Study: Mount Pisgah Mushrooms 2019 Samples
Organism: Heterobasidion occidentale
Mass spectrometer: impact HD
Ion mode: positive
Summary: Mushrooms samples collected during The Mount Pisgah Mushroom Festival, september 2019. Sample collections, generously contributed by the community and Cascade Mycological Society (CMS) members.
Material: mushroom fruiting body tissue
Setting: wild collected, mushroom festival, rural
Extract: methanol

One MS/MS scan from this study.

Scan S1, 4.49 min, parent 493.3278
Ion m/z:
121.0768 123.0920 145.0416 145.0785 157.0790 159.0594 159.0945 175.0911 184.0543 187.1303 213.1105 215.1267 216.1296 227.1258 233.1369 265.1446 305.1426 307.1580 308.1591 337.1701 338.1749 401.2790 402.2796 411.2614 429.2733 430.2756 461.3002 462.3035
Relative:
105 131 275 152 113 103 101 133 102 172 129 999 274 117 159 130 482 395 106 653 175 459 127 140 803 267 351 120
Precursor loses CH4O to 461.3002. By mass alone: 123.0920 C7H11N2+.
